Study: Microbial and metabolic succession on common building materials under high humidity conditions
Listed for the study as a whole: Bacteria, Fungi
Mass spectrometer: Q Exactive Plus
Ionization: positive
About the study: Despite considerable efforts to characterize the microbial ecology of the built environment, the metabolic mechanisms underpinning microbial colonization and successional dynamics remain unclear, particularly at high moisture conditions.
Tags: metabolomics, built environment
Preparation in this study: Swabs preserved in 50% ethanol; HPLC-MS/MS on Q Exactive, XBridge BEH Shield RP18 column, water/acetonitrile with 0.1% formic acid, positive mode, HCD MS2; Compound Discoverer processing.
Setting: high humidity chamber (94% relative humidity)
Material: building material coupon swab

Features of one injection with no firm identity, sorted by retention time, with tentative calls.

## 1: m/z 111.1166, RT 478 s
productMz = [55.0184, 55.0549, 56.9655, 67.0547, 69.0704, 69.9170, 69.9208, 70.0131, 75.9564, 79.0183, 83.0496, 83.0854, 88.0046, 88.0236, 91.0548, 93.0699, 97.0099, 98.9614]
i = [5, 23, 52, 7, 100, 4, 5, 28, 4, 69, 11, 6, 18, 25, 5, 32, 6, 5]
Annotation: Losses from the precursor: C3H6 to 69.0704, C4H8 to 55.0549. The ion is C8H15+. A better scan would help confirm this.

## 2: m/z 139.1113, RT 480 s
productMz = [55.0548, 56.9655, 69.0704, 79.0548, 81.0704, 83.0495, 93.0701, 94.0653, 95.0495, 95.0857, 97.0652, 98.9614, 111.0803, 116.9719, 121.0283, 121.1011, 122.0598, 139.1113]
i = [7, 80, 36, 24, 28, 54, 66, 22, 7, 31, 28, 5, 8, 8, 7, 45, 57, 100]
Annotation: Losses from the precursor: H2O to 121.1011, C3H6 to 97.0652, C2H6O to 93.0701, C4H8 to 83.0495. Assigned ions: 121.1011 C9H13+, 95.0857 C7H11+, 93.0701 C7H9+, 83.0495 C5H7O+, 81.0704 C6H9+, 69.0704 C5H9+. The ion is C9H15O+.

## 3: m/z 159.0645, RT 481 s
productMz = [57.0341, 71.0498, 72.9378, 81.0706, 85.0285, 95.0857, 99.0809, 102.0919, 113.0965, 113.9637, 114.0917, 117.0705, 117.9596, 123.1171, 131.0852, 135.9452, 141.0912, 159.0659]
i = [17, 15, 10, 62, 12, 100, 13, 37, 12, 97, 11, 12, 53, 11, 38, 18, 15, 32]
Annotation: The ion is C7H11O4+. A better scan would help confirm this.

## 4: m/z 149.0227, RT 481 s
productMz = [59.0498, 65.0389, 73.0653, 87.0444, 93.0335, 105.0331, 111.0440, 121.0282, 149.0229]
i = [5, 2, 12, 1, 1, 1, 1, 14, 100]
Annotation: Losses from the precursor: CO to 121.0282. The ion is C8H5O3+.

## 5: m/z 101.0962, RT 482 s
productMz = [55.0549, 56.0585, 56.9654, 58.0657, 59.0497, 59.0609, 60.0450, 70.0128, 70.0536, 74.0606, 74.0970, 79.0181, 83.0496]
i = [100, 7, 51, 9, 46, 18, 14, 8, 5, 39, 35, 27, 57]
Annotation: Losses from the precursor: C3H6 to 59.0497, C2H6O to 55.0549. Ion formula probably C6H13O+. A better scan would help confirm this.

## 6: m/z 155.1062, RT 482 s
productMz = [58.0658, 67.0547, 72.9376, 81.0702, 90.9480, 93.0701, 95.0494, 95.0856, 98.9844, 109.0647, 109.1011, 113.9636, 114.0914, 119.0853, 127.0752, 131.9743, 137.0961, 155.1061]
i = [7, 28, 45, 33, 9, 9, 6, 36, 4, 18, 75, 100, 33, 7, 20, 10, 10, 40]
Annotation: Losses from the precursor: C2H4 to 127.0752, CH2O2 to 109.1011, C2H6O to 109.0647, C2H4O2 to 95.0856. Fragments: 109.1011 C8H13+, 95.0856 C7H11+, 81.0702 C6H9+, 67.0547 C5H7+. Likely formula C9H14O2 ([M+H]+, ion C9H15O2+).

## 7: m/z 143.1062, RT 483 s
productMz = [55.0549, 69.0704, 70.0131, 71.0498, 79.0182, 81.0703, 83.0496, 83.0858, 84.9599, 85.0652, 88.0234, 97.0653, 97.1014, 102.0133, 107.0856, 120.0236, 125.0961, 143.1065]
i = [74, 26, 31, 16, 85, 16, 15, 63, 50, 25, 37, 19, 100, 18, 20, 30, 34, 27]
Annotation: Losses from the precursor: H2O to 125.0961, 2 H2O to 107.0856, CH2O2 to 97.1014, C2H4O2 to 83.0858. Peaks explained: 97.1014 C7H13+, 83.0858 C6H11+, 55.0549 C4H7+. Likely formula C8H14O2 ([M+H]+, ion C8H15O2+).

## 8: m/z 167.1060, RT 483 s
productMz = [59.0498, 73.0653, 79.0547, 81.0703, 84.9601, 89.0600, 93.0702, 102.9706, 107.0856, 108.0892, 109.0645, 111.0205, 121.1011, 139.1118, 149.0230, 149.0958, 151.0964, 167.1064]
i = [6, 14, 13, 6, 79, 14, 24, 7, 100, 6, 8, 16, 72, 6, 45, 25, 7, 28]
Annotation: Losses from the precursor: H2O to 149.0958, CH2O2 to 121.1011, C2H4O2 to 107.0856, C6H6 to 89.0600. Likely formula C10H14O2 ([M+H]+, ion C10H15O2+).
Ranked candidates for C10H14O2 [M+H]+: C=C(C)C1CC(=O)C2(C)OC2C1, p=0.35; Nepetalactone, CC1=COC(=O)C2C(C)CCC12, p=0.11; Wine lactone, CC1=CC2OC(=O)C(C)C2CC1, p=0.07; not listed, p=0.47

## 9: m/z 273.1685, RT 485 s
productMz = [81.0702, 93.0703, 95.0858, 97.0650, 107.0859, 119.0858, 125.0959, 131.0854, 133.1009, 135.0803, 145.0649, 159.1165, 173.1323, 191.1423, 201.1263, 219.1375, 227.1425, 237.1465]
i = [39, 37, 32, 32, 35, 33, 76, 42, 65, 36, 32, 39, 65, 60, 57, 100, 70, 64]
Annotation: Losses from the precursor: 3 H2O to 219.1375. Likely formula C14H24O5 ([M+H]+, ion C14H25O5+).

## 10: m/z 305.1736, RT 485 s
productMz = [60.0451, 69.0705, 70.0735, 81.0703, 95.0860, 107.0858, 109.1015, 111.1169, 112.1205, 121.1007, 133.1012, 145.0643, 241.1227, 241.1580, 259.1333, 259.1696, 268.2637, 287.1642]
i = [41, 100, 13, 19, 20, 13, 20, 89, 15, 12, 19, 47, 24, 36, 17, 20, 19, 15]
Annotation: Losses from the precursor: H2O to 287.1642, CH2O2 to 259.1696, C2H6O to 259.1333, CH2O2 + H2O to 241.1580. Likely formula C18H24O4 ([M+H]+, ion C18H25O4+).

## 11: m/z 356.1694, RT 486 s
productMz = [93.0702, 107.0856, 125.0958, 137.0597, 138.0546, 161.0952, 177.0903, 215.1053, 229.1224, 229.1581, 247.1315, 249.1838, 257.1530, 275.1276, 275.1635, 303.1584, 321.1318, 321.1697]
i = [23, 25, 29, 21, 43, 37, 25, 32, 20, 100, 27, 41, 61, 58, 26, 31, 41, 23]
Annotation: Fragments: 321.1318 C17H21O6+, 275.1276 C16H19O4+, 229.1581 C16H21O+. Ion formula probably C17H26NO7+.

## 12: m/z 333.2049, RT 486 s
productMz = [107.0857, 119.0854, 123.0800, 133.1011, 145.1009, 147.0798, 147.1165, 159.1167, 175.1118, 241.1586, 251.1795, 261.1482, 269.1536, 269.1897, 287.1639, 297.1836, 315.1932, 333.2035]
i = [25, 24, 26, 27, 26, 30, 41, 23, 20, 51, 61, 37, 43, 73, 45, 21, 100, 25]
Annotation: Losses from the precursor: 2 H2O to 297.1836, C2H6O to 287.1639, CH2O2 + H2O to 269.1897. Main product ions: 287.1639 C18H23O3+, 269.1897 C19H25O+, 251.1795 C19H23+, 241.1586 C17H21O+. Likely formula C20H28O4 ([M+H]+, ion C20H29O4+).

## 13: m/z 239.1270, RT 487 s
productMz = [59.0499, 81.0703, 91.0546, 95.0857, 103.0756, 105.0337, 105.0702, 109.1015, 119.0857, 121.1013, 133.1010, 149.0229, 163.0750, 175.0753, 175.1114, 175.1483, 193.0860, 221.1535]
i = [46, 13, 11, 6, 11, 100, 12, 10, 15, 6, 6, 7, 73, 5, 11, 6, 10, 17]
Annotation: Losses from the precursor: C2H6O to 193.0860, CH2O2 + H2O to 175.1114. Likely formula C13H18O4 ([M+H]+, ion C13H19O4+). Class: Benzene and substituted derivatives.

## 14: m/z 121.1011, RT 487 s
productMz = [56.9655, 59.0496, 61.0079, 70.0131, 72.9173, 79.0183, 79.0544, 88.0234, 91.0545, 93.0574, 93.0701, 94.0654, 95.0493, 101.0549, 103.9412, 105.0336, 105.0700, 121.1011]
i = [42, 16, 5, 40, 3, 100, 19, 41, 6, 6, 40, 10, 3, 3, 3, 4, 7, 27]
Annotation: Losses from the precursor: C2H4 to 93.0701, C3H6 to 79.0544. The ion is C9H13+. A better scan would help confirm this. Some main peaks are unassigned, so the spectrum may be mixed.

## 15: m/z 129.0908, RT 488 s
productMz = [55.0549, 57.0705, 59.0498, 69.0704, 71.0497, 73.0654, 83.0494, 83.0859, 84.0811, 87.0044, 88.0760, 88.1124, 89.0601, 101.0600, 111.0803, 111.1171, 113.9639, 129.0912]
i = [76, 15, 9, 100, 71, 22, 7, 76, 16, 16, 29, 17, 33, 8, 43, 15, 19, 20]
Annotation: Losses from the precursor: H2O to 111.0803, CH2O2 to 83.0859, C2H4O2 to 69.0704. Small ions: 111.0803 C7H11O+, 89.0601 C4H9O2+, 88.0760 C4H10NO+, 84.0811 C5H10N+, 83.0859 C6H11+, 73.0654 C4H9O+, 71.0497 C4H7O+, 69.0704 C5H9+. Possible markers: 89.0601 (polyethylene glycol unit), 84.0811 (lysine or pipecolate immonium).

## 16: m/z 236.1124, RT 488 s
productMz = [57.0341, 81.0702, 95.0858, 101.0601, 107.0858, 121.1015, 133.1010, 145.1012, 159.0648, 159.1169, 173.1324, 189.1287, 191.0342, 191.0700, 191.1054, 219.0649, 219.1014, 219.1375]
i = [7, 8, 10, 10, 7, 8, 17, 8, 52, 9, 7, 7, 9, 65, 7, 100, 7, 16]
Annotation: Ion formula probably C9H18NO6+. A better scan would help confirm this. Some main peaks are unassigned, so the spectrum may be mixed.

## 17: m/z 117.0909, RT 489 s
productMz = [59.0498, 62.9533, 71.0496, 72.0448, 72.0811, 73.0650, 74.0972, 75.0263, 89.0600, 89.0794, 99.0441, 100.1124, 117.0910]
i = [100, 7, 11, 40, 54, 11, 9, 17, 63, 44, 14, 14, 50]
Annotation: Losses from the precursor: C2H4 to 89.0600, C2H6O to 71.0496. Peaks explained: 89.0600 C4H9O2+, 59.0498 C3H7O+. Ion formula probably C6H13O2+.

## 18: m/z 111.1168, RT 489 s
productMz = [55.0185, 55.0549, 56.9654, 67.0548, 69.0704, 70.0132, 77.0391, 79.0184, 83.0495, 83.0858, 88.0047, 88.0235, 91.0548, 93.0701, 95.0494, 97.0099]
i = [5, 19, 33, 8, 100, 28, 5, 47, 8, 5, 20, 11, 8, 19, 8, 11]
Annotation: Losses from the precursor: C3H6 to 69.0704, C4H8 to 55.0549. Ion formula probably C8H15+. A better scan would help confirm this.

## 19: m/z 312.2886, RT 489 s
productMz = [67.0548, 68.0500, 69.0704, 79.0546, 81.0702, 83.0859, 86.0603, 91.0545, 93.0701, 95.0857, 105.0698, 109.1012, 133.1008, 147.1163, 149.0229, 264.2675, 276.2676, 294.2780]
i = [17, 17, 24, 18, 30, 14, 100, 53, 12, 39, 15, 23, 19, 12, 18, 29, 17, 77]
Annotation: Losses from the precursor: H2O to 294.2780, 2 H2O to 276.2676. Tentatively the lipid SPB 19:2;O2 (C19H37NO2, [M+H]+).

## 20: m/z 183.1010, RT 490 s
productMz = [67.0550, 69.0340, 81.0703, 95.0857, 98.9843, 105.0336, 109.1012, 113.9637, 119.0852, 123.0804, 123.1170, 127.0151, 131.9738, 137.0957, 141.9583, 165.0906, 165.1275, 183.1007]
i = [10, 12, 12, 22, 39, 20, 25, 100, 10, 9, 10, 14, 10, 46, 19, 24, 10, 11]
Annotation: Losses from the precursor: H2O to 165.0906, CH2O2 to 137.0957, C2H2O3 to 109.1012. Fragment formulas: 165.0906 C10H13O2+, 137.0957 C9H13O+, 109.1012 C8H13+. Likely formula C10H14O3 ([M+H]+, ion C10H15O3+).

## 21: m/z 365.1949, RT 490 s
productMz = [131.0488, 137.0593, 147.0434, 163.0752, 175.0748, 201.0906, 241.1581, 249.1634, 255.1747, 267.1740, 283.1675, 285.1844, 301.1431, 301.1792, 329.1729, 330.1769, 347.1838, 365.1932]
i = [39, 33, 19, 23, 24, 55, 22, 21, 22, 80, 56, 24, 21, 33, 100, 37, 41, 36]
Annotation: Losses from the precursor: CH2O2 + H2O to 301.1792. Peaks explained: 267.1740 C19H23O+, 201.0906 C13H13O2+. Likely formula C20H28O6 ([M+H]+, ion C20H29O6+).

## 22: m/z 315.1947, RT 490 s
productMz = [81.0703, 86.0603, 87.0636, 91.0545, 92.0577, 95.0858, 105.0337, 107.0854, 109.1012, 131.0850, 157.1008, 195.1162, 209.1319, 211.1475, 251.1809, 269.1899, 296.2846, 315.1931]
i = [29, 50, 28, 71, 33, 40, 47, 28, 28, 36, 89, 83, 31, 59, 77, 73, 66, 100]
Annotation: Losses from the precursor: CH2O2 to 269.1899. Small ions: 157.1008 C12H13+, 131.0850 C10H11+, 109.1012 C8H13+, 107.0854 C8H11+, 95.0858 C7H11+, 91.0545 C7H7+, 86.0603 C4H8NO+, 81.0703 C6H9+. Possible markers: 91.0545 (benzyl or tropylium).

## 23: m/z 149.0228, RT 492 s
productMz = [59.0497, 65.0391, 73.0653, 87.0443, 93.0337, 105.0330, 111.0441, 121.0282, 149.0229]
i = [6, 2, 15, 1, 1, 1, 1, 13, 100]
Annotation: Losses from the precursor: CO to 121.0282. The ion is C8H5O3+.

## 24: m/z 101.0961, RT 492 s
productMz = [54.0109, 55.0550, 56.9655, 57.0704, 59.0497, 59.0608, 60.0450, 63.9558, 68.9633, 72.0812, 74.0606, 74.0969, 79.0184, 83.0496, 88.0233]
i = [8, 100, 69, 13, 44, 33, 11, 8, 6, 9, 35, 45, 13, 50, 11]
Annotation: Losses from the precursor: C3H6 to 59.0497, C2H6O to 55.0550. Ion formula probably C6H13O+. A better scan would help confirm this.

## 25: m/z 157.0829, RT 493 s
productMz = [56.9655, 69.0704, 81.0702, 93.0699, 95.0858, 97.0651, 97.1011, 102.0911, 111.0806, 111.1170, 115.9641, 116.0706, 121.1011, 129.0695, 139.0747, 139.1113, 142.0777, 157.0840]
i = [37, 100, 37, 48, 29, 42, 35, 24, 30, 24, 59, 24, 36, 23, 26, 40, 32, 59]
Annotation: Ion formula probably C6H14NaO3+. A better scan would help confirm this. Some main peaks are unassigned, so the spectrum may be mixed.
